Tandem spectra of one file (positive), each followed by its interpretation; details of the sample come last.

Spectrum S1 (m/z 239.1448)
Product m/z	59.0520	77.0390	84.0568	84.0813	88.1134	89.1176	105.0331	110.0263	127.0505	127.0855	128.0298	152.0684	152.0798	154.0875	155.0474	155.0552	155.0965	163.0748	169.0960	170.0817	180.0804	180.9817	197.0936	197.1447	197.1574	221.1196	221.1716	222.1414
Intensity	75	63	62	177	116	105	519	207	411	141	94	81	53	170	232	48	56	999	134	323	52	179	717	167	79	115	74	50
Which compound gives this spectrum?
Fragments with one fitting formula: 77.0390 C6H5+. Retention time: 0.1 min.

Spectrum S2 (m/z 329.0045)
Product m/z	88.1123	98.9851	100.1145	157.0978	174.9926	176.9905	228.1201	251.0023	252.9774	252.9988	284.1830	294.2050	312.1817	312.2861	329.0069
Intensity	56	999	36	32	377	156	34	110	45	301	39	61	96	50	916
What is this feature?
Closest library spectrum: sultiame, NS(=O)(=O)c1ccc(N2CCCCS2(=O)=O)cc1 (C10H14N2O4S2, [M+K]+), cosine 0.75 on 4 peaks; too weak to name it. Fragments with one fitting formula: 88.1123 C5H14N+. Retention time: 0.2 min.

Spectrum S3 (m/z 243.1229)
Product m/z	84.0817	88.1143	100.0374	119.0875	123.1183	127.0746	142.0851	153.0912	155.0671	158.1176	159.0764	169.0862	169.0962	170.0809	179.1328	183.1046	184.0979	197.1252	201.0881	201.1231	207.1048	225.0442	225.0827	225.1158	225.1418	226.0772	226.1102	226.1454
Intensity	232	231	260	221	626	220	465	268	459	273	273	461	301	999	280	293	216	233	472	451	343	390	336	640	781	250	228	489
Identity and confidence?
Fragments with one fitting formula: 84.0817 C5H10N+. Often a marker: 84.0817 (lysine or pipecolate immonium); isomers are possible. Retention time: 0.3 min.

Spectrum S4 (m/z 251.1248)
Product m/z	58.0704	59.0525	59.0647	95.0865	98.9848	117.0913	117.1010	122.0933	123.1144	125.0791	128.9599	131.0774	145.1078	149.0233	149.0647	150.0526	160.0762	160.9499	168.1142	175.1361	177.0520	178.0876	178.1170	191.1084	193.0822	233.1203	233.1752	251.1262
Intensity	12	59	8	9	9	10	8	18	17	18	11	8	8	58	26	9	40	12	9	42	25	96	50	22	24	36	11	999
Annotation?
Ion formula probably C12H20NaO4+. A better scan would help confirm this. Retention time: 0.4 min.

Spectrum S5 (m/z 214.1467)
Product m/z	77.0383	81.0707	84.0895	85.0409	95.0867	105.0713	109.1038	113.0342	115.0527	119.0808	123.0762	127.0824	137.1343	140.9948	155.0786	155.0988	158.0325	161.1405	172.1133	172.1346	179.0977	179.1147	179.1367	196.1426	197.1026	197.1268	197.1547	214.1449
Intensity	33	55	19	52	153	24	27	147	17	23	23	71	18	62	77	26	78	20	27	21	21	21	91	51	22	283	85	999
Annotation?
Fragments with one fitting formula: 172.1346 C9H18NO2+, 172.1133 C12H14N+, 95.0867 C7H11+. Retention time: 0.4 min.

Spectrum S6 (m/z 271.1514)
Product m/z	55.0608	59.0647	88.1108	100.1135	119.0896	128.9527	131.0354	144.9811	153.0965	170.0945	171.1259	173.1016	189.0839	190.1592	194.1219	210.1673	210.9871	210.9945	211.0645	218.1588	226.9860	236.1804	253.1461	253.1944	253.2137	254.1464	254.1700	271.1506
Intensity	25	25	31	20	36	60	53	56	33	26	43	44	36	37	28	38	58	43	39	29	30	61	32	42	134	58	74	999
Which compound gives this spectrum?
No confident match or formula. Retention time: 0.4 min.

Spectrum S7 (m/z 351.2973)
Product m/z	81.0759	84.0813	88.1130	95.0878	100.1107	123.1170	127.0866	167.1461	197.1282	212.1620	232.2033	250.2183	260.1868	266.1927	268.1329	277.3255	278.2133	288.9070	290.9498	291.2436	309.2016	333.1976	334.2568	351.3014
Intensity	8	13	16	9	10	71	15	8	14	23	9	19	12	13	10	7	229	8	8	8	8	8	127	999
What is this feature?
Fragments with one fitting formula: 123.1170 C9H15+, 88.1130 C5H14N+, 84.0813 C5H10N+. Retention time: 0.8 min.

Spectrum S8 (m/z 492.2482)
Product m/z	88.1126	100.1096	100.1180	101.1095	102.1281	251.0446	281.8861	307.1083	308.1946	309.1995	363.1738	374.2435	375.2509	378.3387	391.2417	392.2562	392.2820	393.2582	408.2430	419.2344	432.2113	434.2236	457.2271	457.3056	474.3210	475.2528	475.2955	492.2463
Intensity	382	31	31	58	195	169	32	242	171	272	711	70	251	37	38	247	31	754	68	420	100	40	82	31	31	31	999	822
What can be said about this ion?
Fragments with one fitting formula: 102.1281 C6H16N+, 88.1126 C5H14N+. Retention time: 0.8 min.

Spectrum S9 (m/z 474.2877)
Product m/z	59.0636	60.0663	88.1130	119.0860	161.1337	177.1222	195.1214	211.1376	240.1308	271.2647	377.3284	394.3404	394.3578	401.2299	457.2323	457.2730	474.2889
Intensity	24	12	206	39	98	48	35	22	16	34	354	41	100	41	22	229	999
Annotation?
Fragments with one fitting formula: 161.1337 C12H17+, 119.0860 C9H11+, 88.1130 C5H14N+. Retention time: 0.9 min.

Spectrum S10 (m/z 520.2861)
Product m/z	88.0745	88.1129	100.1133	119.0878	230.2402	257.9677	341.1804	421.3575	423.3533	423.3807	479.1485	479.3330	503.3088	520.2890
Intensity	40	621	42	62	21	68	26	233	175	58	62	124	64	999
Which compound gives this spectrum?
Fragments with one fitting formula: 100.1133 C6H14N+, 88.1129 C5H14N+. Retention time: 1.0 min.

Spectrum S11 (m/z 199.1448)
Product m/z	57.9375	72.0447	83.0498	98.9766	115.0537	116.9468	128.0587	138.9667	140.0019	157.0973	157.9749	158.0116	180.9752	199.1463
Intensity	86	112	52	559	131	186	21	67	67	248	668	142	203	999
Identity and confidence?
Precursor loses C3H6 to 157.0973. Fragments with one fitting formula: 83.0498 C5H7O+, 72.0447 C3H6NO+. Retention time: 1.0 min.

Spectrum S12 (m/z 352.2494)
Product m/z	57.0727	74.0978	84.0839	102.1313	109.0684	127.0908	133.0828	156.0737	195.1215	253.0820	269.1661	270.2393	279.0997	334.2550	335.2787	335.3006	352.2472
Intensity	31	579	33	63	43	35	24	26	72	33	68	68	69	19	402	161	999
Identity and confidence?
Ion formula probably C20H34NO4+. A better scan would help confirm this. Retention time: 1.1 min.

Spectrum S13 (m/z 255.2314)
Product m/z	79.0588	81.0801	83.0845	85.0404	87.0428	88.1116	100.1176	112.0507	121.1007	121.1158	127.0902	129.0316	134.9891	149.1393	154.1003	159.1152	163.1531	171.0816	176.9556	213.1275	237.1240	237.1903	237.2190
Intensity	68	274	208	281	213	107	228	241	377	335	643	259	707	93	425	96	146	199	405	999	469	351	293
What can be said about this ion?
No annotation. Retention time: 1.2 min.

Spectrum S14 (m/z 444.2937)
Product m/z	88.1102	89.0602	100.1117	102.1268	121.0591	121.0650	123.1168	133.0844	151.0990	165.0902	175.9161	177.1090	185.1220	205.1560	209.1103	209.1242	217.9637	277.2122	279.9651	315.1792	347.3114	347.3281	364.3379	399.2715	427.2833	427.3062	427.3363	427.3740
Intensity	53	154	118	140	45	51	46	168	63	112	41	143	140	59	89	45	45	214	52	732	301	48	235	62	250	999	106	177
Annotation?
Precursor loses SO3 to 364.3379. Fragments with one fitting formula: 100.1117 C6H14N+, 89.0602 C4H9O2+. Often a marker: 89.0602 (polyethylene glycol unit); isomers are possible. Retention time: 1.2 min.

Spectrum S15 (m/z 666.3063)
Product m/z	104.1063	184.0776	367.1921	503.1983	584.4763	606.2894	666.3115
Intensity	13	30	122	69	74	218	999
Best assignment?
Precursor loses C2H4O2 to 606.2894. Fragments with one fitting formula: 104.1063 C5H14NO+. Retention time: 1.2 min.

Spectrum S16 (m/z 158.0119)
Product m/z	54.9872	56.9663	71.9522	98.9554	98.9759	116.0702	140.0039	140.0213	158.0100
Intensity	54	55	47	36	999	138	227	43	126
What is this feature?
Likely inorganic or metal-containing ion. Retention time: 1.4 min.

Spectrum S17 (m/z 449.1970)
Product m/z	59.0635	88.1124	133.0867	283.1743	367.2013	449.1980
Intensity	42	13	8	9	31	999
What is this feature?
Fragments with one fitting formula: 133.0867 C6H13O3+, 88.1124 C5H14N+. Often a marker: 133.0867 (polyethylene glycol unit); isomers are possible. Retention time: 1.6 min.

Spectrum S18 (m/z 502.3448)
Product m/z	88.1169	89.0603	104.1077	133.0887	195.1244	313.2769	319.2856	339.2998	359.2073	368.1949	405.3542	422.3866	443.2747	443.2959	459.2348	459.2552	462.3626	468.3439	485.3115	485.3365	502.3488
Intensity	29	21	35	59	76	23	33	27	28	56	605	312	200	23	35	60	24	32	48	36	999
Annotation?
Precursor loses SO3 to 422.3866. Fragments with one fitting formula: 104.1077 C5H14NO+. Retention time: 1.6 min.

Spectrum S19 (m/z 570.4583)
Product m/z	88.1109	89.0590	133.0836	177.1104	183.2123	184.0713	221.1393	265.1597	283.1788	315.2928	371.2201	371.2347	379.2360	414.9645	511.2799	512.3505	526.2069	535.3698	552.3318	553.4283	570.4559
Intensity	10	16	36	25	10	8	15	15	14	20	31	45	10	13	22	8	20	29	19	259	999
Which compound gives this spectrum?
Ion formula probably C29H64NO9+. A better scan would help confirm this. Retention time: 1.8 min.
Possible structures for C29H60O9 [M+NH4]+ (probability): CCCCCCCCCCCC(C)OCCOCCOCCOCCOCCOCCOCCOCCO, p=0.15; CCCCCCCCCCCCCOCCOCCOCCOCCOCCOCCOCCOCCO, p=0.08; CC(C)CCCCCCCCCCOCCOCCOCCOCCOCCOCCOCCOCCO, p=0.03; not listed, p=0.74

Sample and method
Organism: Mus musculus
Health: diabetic
Enos background: +/+
Genotype: db/db
Material: retina
Project: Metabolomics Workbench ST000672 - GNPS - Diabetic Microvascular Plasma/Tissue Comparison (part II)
